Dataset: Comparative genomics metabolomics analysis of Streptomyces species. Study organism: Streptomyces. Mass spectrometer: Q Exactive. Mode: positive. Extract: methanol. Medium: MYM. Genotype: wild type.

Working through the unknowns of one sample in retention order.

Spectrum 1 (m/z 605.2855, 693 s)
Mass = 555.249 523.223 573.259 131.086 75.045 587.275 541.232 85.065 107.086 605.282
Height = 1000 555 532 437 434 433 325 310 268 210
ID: Tentative formulas, best first: C34H41N2O8+ (95% of fragment height). Top candidate: [M+H]+ of C34H40N2O8. Under C34H41N2O8+: peaks explained: 587.275 C34H39N2O7+, 573.259 C33H37N2O7+, 555.249 C33H35N2O6+, 523.223 C32H31N2O5+, 131.086 C10H11+, 107.086 C8H11+, 85.065 C5H9O+, 75.045 C3H7O2+.

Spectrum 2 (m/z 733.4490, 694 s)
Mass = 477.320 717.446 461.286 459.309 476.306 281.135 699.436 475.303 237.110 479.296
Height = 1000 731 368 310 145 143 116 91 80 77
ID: Likely formula C39H66O11 ([M+Na]+, ion C39H66NaO11+).

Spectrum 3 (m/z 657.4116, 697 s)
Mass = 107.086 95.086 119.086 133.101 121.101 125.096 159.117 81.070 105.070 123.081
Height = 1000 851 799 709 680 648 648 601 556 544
annotation = [C8H11+] [C7H11+] [C9H11+] [C10H13+] [C9H13+] [C8H13O+] [C12H15+] [C6H9+] [C8H9+] [C8H11O+]
ID: Ion formula probably C35H62O9P+. Another ion of the same compound would help confirm this. (p = 0.51)
